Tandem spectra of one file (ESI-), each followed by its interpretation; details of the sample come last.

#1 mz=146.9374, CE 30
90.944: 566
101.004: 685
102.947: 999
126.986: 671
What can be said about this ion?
Reads as inorganic or metal-containing ion. Estimated probability 0.65. Observed at 0.7 min.

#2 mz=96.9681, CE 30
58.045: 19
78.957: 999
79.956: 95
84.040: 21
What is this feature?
Reads as inorganic or metal-containing ion. Estimated probability 0.65. Observed at 0.8 min.

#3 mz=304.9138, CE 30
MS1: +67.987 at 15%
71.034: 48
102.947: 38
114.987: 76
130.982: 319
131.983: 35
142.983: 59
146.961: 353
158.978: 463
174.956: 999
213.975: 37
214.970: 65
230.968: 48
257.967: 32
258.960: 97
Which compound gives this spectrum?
Reads as inorganic or metal-containing ion. A better scan would help confirm this. Estimated probability 0.78. Observed at 1.0 min.

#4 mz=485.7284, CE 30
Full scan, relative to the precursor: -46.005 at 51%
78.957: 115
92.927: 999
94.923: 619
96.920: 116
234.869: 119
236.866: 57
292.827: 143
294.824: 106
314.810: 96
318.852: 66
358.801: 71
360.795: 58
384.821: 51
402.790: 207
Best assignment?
Reads as inorganic or metal-containing ion. Estimated probability 0.65. Observed at 1.1 min.

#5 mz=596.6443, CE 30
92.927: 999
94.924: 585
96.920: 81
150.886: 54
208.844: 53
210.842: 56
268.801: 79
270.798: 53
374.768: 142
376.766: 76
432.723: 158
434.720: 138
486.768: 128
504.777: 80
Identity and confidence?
Reads as inorganic or metal-containing ion. Estimated probability 0.80. Observed at 1.1 min.

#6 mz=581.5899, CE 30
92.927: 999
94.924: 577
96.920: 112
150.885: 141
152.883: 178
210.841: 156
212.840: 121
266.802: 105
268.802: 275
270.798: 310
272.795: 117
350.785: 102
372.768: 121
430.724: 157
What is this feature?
Reads as inorganic or metal-containing ion. Estimated probability 0.80. Observed at 1.2 min.

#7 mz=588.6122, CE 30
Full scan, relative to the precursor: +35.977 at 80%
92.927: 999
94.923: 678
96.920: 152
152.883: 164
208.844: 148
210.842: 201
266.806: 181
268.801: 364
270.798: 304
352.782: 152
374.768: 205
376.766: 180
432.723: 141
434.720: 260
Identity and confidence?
Reads as inorganic or metal-containing ion. Estimated probability 0.80. Observed at 1.2 min.

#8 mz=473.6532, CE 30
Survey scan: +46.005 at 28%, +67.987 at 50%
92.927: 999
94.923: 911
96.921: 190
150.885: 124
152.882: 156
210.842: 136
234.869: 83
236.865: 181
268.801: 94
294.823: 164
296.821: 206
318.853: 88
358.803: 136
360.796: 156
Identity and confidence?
Reads as inorganic or metal-containing ion. Estimated probability 0.80. Observed at 1.2 min.

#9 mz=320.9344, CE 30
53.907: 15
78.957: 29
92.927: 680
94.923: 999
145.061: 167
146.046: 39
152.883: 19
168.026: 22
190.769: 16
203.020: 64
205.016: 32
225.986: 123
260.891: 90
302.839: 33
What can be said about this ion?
Reads as inorganic or metal-containing ion. Estimated probability 0.80. Observed at 1.2 min.

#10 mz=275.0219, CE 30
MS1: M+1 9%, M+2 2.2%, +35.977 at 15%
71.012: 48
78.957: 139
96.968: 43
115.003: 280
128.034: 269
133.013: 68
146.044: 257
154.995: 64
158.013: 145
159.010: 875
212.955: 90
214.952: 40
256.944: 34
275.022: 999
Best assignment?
No confident formula. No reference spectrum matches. Observed at 1.5 min.

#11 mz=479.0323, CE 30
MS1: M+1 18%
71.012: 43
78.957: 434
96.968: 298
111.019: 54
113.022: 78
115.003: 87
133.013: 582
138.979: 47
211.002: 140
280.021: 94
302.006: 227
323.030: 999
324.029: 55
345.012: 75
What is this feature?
No confident formula. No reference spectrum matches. Observed at 1.5 min.

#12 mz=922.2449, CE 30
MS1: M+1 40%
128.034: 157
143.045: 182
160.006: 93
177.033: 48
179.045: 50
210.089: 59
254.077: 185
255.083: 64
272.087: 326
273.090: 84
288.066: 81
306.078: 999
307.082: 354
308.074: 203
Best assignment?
No confident formula. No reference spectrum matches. Observed at 1.7 min.

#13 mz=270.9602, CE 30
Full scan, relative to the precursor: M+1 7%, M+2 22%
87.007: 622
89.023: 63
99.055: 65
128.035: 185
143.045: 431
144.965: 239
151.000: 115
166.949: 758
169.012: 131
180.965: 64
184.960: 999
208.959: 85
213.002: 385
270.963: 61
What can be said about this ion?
No confident formula. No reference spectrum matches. Observed at 1.8 min.

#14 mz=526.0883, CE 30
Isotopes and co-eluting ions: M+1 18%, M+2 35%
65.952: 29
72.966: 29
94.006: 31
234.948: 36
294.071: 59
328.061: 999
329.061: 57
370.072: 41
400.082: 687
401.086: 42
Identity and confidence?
Ranked ion formulas (unconfirmed): C18H26NO13P2- (90% of fragment height). The first would be C18H27NO13P2 as [M-H]-. Assuming C18H26NO13P2-: assigned ions: 329.061 C10H18O10P-, 294.071 C10H17NO7P-. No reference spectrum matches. Observed at 1.9 min.

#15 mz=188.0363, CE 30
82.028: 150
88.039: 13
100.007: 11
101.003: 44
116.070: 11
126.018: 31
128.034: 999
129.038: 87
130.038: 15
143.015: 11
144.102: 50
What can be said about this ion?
No confident formula. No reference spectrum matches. Observed at 2.0 min.

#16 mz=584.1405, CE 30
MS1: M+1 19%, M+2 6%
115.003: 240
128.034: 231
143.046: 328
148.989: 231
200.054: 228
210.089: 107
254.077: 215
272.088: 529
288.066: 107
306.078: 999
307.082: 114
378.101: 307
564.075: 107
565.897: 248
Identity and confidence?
No confident formula. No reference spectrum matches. Observed at 2.2 min.

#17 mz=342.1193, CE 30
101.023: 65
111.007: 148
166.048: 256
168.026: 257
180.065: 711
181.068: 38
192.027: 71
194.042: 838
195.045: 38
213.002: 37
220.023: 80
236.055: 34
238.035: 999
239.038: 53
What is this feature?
Likely formula C15H21NO8 ([M-H]-, ion C15H20NO8-). Estimated probability 0.94. Observed at 2.2 min.
Candidates for C15H21NO8 [M-H]-, with the chance of each: beta-Glucopyranosyl-O-tyrosine, NC(Cc1ccc(OC2OC(CO)C(O)C(O)C2O)cc1)C(=O)O 13% | NC(Cc1ccc(O)cc1)C(=O)OC1OC(CO)C(O)C(O)C1O (in silico) 4% | NC(Cc1ccc(O)cc1)C(=O)OC(C=O)C(O)C(O)C(O)CO 3% | other 80%
Assigned peaks: 101.023 C4H5O3- | 111.007 C5H3O3- | 180.065 C9H10NO3-

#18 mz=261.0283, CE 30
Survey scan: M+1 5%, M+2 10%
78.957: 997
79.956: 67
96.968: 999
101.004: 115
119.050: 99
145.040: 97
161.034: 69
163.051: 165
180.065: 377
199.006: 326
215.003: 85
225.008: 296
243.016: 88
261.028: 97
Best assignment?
Tentative composition C8H10N2O6P-. Estimated probability 0.51. Observed at 2.2 min.
Candidates for C8H11N2O6P [M-H]-, with the chance of each: Cc1ncc(COP(=O)(O)O)c(C=NO)c1O 19% | other 81%
Assigned peaks: 78.957 O3P- | 96.968 H2O4P- | 119.050 C8H7O- | 161.034 C8H5N2O2- (loss of H5O4P) | 243.016 C8H8N2O5P- (loss of H2O) | 261.028 precursor

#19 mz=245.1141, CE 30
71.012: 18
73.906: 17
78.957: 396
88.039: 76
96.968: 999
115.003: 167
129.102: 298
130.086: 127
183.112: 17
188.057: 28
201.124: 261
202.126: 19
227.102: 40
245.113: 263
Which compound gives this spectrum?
Ion formula C10H17N2O5-; adduct and structure open. A better scan would help confirm this. Some main peaks are unassigned, so the spectrum may be mixed. Observed at 2.3 min.

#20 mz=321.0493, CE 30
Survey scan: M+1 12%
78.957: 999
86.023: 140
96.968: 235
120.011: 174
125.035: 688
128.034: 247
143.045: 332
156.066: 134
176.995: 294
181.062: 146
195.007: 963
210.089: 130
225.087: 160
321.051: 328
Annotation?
Ion formula C10H14N2O8P-; adduct and structure open. Estimated probability 1.00. Observed at 2.4 min.
Assigned peaks: 86.023 C3H4NO2- | 96.968 H2O4P- | 125.035 C5H5N2O2- | 128.034 C5H6NO3- | 143.045 C5H7N2O3- | 156.066 C7H10NO3- | 176.995 C5H6O5P- | 195.007 C8H6NO3P-• | 225.087 C10H13N2O4- (loss of HO4P)

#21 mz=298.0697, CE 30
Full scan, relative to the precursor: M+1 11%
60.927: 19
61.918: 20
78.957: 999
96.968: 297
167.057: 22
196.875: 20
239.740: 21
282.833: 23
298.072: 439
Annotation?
Likely formula C9H18NO8P ([M-H]-, ion C9H17NO8P-). A better scan would help confirm this. Estimated probability 0.87. Observed at 3.0 min.
Candidates for C9H18NO8P [M-H]-, with the chance of each: Phosphopantothenic acid, CC(C)(COP(=O)(O)O)C(O)C(=O)NCCC(=O)O 37% | CC(C)(CO)C(O)C(=O)NCCC(=O)OP(=O)(O)O 5% | other 58%
Assigned peaks: 78.957 O3P- | 96.968 H2O4P-

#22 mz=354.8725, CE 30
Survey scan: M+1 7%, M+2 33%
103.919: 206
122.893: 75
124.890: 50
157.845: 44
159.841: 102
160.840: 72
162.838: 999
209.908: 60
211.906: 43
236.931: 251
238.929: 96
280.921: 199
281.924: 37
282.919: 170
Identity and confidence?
Reads as inorganic or metal-containing ion. Estimated probability 0.80. Observed at 3.0 min.

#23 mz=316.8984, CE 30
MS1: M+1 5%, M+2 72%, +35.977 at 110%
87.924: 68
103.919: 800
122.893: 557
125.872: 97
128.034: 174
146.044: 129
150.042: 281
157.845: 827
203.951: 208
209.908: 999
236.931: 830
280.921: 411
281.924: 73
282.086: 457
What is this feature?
Reads as inorganic or metal-containing ion. Estimated probability 0.80. Observed at 3.0 min.

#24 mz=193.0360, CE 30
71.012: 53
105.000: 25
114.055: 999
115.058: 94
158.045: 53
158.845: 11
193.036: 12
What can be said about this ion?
No confident formula. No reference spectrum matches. Observed at 3.1 min.

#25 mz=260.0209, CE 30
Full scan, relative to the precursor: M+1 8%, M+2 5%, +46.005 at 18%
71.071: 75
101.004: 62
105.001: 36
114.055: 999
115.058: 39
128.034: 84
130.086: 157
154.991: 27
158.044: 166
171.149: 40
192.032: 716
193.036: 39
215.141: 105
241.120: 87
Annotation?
Likely formula C6H11NO4S ([M-H+HCOONa]-, ion C7H11NNaO6S-). Another ion of the same compound would help confirm this. Estimated probability 0.89. Observed at 3.1 min.
Assigned peaks: 101.004 C2H6NaOS- | 114.055 C5H8NO2- | 128.034 C5H6NO3- | 158.044 C6H8NO4- | 192.032 C6H10NO4S- (loss of CHNaO2)

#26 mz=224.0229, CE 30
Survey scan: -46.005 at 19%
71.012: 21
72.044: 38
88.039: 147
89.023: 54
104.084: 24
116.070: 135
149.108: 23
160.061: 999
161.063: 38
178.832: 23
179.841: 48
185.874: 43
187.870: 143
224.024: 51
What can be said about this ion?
No confident formula. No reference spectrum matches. Observed at 3.1 min.

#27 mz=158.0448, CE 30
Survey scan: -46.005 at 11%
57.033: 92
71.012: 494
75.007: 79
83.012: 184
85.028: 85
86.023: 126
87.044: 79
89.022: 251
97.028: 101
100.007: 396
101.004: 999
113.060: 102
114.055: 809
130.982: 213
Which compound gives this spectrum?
Precursor loses CO2 to 114.055, C2H5NO2 to 83.012. No confident formula. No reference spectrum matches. Observed at 3.1 min.

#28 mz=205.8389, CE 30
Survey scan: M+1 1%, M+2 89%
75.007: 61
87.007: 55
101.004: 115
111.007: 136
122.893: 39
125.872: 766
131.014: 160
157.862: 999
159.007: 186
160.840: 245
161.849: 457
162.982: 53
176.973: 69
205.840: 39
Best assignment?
Precursor loses CO2 to 161.849. No confident formula. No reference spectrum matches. Observed at 3.5 min.

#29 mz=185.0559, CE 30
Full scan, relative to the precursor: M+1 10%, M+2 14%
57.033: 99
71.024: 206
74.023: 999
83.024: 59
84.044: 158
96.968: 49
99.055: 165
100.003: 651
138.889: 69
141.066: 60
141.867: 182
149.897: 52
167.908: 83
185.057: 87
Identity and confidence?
Precursor loses C3H2O3 to 99.055. No confident formula. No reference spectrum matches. Observed at 3.7 min.

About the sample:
Organism or sample type: Homo sapiens
Mass spectrometer: Agilent 6545 QTOF
Run details: extract: 80% methanol; strain: MDA-MB-231; genotype: control (empty vector); material: breast cancer cells; chromatography: Reversed phase; Agilent InfityLab Poroshell 120 SB-C18 (100 x 2.1mm, 2.7um)
Study: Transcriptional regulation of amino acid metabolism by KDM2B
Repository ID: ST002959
